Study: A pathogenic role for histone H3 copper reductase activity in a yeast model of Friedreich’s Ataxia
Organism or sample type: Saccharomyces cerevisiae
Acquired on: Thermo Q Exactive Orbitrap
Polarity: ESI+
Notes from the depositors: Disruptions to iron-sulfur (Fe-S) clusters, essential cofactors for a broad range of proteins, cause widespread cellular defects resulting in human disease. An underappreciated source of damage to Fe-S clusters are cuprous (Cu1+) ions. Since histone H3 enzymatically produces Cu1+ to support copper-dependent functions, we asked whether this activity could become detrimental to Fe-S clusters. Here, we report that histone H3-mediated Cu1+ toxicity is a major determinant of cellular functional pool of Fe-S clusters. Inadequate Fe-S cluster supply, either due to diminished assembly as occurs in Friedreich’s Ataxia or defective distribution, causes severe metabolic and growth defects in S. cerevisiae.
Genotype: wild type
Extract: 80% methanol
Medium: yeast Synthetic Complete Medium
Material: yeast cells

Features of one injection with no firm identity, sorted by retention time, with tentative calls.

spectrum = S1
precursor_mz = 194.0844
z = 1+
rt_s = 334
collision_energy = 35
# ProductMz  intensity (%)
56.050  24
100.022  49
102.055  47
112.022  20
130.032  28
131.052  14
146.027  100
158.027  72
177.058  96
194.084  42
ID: Precursor loses NH3 to 177.058. Ion formula probably C7H16NO3S+.
Ranked candidates for C7H15NO3S [M+H]+: 2-amino-4-(ethoxymethylsulfanyl)butanoic acid, CCOCSCCC(N)C(=O)O: 20% | 4-amino-2-(1-hydroxypropan-2-ylsulfanyl)butanoic acid, CC(CO)SC(CCN)C(=O)O: 6% | other: 74%

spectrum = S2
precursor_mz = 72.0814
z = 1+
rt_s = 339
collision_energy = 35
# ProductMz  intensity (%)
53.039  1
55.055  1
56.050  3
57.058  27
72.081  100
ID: Ion C4H10N+, likely [M+H]+ of C4H9N; structure open.

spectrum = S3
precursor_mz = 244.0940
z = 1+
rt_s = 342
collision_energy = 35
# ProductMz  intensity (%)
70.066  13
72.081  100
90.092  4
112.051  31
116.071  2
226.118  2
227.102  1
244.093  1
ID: Precursor loses C5H8O4 to 112.051. Tentatively CN(C)CCOP(=O)(O)OCC(O)CO (C7H18NO6P, [M+H]+).
Ranked candidates for C7H18NO6P [M+H]+: CN(C)CCOP(=O)(O)OCC(O)CO: 51% | other: 49%

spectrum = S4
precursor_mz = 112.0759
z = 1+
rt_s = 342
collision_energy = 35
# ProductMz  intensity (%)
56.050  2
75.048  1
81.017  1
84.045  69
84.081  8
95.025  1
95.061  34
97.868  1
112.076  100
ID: Precursor loses CO to 84.081, C2H4 to 84.045. Assigned ions: 84.081 C5H10N+, 84.045 C4H6NO+. Ion C6H10NO+, likely [M+H]+ of C6H9NO; structure open.

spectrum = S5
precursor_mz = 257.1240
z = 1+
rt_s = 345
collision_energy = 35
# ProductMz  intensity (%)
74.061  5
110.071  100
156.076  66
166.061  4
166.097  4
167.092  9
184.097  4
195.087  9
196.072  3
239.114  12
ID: Precursor loses H2O to 239.114. Likely Thr-His, CC(O)C(N)C(=O)NC(Cc1cnc[nH]1)C(=O)O or a close isomer (C10H16N4O4, [M+H]+).
Ranked candidates for C10H16N4O4 [M+H]+: Thr-His, CC(O)C(N)C(=O)NC(Cc1cnc[nH]1)C(=O)O: 71% | other: 29%

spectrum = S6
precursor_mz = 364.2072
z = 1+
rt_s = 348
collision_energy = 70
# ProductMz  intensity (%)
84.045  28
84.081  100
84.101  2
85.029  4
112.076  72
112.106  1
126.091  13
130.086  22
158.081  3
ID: Small ions: 84.081 C5H10N+, 84.045 C4H6NO+. Candidate ion formulas, none certain: C15H30N3O7+ (94% of fragment height).

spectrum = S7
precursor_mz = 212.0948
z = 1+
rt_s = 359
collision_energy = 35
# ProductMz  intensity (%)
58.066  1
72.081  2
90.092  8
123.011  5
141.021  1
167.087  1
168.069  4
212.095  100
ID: Small ions: 90.092 C4H12NO+, 72.081 C4H10N+, 58.066 C3H8N+.

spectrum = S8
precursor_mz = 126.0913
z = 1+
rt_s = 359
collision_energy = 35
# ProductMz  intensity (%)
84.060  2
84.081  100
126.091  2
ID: Precursor loses C2H2O to 84.081. Composition C7H12NO+; not identified further.

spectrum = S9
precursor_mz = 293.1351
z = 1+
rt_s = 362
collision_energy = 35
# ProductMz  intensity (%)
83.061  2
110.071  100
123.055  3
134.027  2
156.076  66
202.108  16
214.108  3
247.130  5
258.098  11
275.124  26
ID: Precursor loses H2O to 275.124, H2O + NH3 to 258.098. Likely His-his, NC(Cc1c[nH]cn1)C(=O)NC(Cc1c[nH]cn1)C(=O)O or a close isomer (C12H16N6O3, [M+H]+). Likely class: Carboxylic acids and derivatives.
Ranked candidates for C12H16N6O3 [M+H]+: His-his, NC(Cc1c[nH]cn1)C(=O)NC(Cc1c[nH]cn1)C(=O)O: 75% | other: 25%

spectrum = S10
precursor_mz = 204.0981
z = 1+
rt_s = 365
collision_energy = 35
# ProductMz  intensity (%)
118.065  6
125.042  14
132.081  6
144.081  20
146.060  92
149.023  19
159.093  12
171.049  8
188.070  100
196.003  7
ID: Unassigned.

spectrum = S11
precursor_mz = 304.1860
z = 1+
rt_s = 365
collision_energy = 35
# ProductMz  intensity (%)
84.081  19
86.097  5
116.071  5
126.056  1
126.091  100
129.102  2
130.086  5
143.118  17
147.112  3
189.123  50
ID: Assigned ions: 189.123 C8H17N2O3+, 143.118 C7H15N2O+, 126.091 C7H12NO+, 84.081 C5H10N+. Ion formula probably C13H26N3O5+.

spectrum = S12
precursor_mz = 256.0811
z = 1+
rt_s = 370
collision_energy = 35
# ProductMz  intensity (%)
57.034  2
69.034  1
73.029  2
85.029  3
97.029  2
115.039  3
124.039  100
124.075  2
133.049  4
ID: Precursor loses C5H8O4 to 124.039. Fragment formulas: 133.049 C5H9O4+, 124.039 C6H6NO2+. [M]+ of C11H14NO6, probably ribosylnicotinic acid, O=C([O-])c1ccc[n+](C2OC(CO)C(O)C2O)c1.
Ranked candidates for C11H13NO6 [M]+: ribosylnicotinic acid, O=C([O-])c1ccc[n+](C2OC(CO)C(O)C2O)c1: 83% | other: 17%

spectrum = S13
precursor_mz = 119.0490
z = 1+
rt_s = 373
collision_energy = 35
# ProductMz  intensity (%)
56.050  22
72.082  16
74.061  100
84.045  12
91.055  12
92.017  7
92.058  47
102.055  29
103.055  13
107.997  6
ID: Precursor loses CO to 91.055. Composition C8H7O+; not identified further. This ion alone may not settle the call. Some main peaks are unassigned, so the spectrum may be mixed.

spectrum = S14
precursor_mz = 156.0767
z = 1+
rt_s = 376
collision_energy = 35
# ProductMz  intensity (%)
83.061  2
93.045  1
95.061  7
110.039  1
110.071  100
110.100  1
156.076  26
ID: Precursor loses CH2O2 to 110.071. Fragments: 110.071 C5H8N3+, 95.061 C5H7N2+. Likely histidine, NC(Cc1c[nH]cn1)C(=O)O or a close isomer (C6H9N3O2, [M+H]+).
Ranked candidates for C6H9N3O2 [M+H]+: histidine, NC(Cc1c[nH]cn1)C(=O)O: 45% | other: 55%

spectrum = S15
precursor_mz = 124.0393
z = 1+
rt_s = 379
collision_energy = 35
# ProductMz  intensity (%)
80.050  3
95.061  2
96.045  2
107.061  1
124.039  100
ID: Precursor loses CO to 96.045, CO2 to 80.050. Tentatively nicotinic acid, O=C(O)c1cccnc1 (C6H5NO2, [M+H]+). Likely class: Pyridines and derivatives.
Ranked candidates for C6H5NO2 [M+H]+: nicotinic acid, O=C(O)c1cccnc1: 67% | Isonicotinic acid, O=C(O)c1ccncc1: 16% | 1H-azepine-2,5-dione, O=c1cc[nH]c(=O)cc1: 3% | other: 14%

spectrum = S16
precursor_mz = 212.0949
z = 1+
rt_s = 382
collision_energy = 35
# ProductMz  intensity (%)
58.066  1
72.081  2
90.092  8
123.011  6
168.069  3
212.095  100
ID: Composition C7H18NO4S+; not identified further.
Ranked candidates for C7H17NO4S [M+H]+: C[N+](C)(CCO)CCCS(=O)(=O)[O-]: 30% | other: 70%

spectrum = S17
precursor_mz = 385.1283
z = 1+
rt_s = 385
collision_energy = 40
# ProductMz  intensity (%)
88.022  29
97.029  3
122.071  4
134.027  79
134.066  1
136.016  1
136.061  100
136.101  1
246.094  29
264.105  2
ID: Main product ions: 134.027 C4H8NO2S+, 88.022 C3H6NS+. [M+H]+ of C14H20N6O5S, probably S-adenosylhomocysteine, Nc1ncnc2c1ncn2C1OC(CSCCC(N)C(=O)O)C(O)C1O.
Ranked candidates for C14H20N6O5S [M+H]+: S-adenosylhomocysteine, Nc1ncnc2c1ncn2C1OC(CSCCC(N)C(=O)O)C(O)C1O: 90% | other: 10%

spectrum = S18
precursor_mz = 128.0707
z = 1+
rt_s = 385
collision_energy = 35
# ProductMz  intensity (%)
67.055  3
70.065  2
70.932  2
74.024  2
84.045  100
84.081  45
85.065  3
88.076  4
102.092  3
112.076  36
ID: Precursor loses CO2 to 84.081. Ion formula probably C6H10NO2+.

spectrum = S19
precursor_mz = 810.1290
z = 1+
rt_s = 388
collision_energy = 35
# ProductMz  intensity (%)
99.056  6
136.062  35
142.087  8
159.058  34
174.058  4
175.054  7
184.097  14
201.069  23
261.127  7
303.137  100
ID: [M+H]+ of C23H38N7O17P3S, probably Acetyl-CoA, CC(=O)SCCNC(=O)CCNC(=O)C(O)C(C)(C)COP(=O)(O)OP(=O)(O)OCC1OC(n2cnc3c(N)ncnc32)C(O)C1OP(=O)(O)O.
Ranked candidates for C23H38N7O17P3S [M+H]+: Acetyl-CoA, CC(=O)SCCNC(=O)CCNC(=O)C(O)C(C)(C)COP(=O)(O)OP(=O)(O)OCC1OC(n2cnc3c(N)ncnc32)C(O)C1OP(=O)(O)O: 82% | other: 18%

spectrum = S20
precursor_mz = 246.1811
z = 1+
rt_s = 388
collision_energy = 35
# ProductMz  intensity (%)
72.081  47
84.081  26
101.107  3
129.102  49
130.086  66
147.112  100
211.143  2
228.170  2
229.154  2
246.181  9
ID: [M+H]+ of C11H23N3O3; a weak lead is Valyllysine, CC(C)C(N)C(=O)NC(CCCCN)C(=O)O or something close to it.
Ranked candidates for C11H23N3O3 [M+H]+: Valyllysine, CC(C)C(N)C(=O)NC(CCCCN)C(=O)O: 62% | other: 38%

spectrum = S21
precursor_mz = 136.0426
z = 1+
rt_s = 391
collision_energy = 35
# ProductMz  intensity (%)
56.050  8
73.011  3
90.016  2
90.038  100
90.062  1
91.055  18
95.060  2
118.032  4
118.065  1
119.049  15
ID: Precursor loses CH2O2 to 90.038. Small ions: 56.050 C3H6N+. The spectrum may be mixed.

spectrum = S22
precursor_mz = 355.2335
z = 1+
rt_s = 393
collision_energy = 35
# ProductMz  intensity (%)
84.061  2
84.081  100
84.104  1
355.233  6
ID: Ion formula probably C17H31N4O4+.

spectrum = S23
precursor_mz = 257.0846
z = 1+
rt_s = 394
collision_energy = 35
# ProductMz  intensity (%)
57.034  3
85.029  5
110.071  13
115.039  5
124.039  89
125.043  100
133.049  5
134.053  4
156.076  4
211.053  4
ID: Precursor loses C5H8O4 to 125.043. Composition C11H14NO6+; not identified further. What was isolated is the M+1 isotope of that ion.

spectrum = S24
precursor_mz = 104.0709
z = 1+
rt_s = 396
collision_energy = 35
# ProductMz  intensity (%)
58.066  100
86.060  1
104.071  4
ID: Precursor loses CH2O2 to 58.066. Ion C4H10NO2+, likely [M+H]+ of C4H9NO2; structure open.
Ranked candidates for C4H9NO2 [M+H]+: 2-aminobutyric acid, CCC(N)C(=O)O: 8% | 3-aminoisobutanoic acid, CC(CN)C(=O)O: 5% | N-Methyl-alanine, CNC(C)C(=O)O: 4% | other: 83%

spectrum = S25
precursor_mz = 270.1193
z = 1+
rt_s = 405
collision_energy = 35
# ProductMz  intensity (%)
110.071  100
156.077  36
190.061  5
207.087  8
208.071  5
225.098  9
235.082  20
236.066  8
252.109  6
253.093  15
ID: Precursor loses NH3 to 253.093, H2O + NH3 to 235.082. [M+H]+ of C10H15N5O4; a weak lead is Histidinyl-Asparagine, NC(=O)CC(NC(=O)C(N)Cc1cnc[nH]1)C(=O)O or something close to it.
Ranked candidates for C10H15N5O4 [M+H]+: Histidinyl-Asparagine, NC(=O)CC(NC(=O)C(N)Cc1cnc[nH]1)C(=O)O: 7% | Asparaginyl-Histidine, NC(=O)CC(N)C(=O)NC(Cc1c[nH]cn1)C(=O)O: 6% | other: 87%

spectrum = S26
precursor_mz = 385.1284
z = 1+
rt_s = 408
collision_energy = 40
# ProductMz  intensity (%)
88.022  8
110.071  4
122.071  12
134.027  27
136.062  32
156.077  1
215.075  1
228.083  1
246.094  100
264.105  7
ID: [M+H]+ of C14H20N6O5S, probably S-adenosylhomocysteine, Nc1ncnc2c1ncn2C1OC(CSCCC(N)C(=O)O)C(O)C1O. The spectrum may be mixed.
Ranked candidates for C14H20N6O5S [M+H]+: S-adenosylhomocysteine, Nc1ncnc2c1ncn2C1OC(CSCCC(N)C(=O)O)C(O)C1O: 75% | Nc1ccnc2c1nnn2C1OC(CSCCC(N)C(=O)O)C(O)C1O: 7% | other: 18%

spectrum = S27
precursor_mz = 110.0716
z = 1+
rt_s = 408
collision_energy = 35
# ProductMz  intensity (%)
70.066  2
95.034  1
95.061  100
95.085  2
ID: Composition C5H8N3+; not identified further. May be an in-source fragment.

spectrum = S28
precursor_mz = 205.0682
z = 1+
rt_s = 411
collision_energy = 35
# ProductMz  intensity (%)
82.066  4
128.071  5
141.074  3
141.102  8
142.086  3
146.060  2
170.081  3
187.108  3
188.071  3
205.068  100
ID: Ion formula probably C6H14NaO6+.

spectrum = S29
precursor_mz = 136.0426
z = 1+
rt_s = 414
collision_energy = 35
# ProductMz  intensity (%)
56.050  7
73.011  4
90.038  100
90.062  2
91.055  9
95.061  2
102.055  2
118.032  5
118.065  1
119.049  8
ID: Precursor loses CH2O2 to 90.038. Small ions: 56.050 C3H6N+. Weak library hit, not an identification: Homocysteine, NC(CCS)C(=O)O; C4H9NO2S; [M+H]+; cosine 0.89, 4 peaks. The spectrum may be mixed.

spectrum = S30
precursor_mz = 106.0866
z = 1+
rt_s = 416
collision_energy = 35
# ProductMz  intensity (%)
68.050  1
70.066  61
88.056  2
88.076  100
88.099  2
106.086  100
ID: Precursor loses H2O to 88.076, 2 H2O to 70.066. [M+H]+ of C4H11NO2, probably Diethanolamine, OCCNCCO.
Ranked candidates for C4H11NO2 [M+H]+: Diethanolamine, OCCNCCO: 87% | other: 13%

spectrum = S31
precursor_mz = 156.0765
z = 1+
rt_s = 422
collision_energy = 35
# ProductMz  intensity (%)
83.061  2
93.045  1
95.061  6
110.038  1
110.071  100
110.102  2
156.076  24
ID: Precursor loses CH2O2 to 110.071. Likely histidine, NC(Cc1c[nH]cn1)C(=O)O or a close isomer (C6H9N3O2, [M+H]+). Likely class: Carboxylic acids and derivatives.
Ranked candidates for C6H9N3O2 [M+H]+: histidine, NC(Cc1c[nH]cn1)C(=O)O: 45% | other: 55%

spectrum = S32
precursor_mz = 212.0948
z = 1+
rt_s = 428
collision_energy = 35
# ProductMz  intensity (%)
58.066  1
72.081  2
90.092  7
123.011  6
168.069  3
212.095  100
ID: Small ions: 90.092 C4H12NO+, 72.081 C4H10N+, 58.066 C3H8N+.

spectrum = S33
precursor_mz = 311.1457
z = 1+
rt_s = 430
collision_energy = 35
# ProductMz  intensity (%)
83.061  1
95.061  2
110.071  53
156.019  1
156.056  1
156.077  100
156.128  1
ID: [2M+H]+ of C6H9N3O2, probably histidine, NC(Cc1c[nH]cn1)C(=O)O. This ion alone may not settle the call.

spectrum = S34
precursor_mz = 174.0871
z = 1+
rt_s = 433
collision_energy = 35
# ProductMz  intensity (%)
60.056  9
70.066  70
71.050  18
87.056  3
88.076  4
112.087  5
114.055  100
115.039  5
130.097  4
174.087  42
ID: [M+H]+ of C6H11N3O3, probably 2-oxoarginine, N=C(N)NCCCC(=O)C(=O)O.
Ranked candidates for C6H11N3O3 [M+H]+: 2-oxoarginine, N=C(N)NCCCC(=O)C(=O)O: 70% | other: 30%
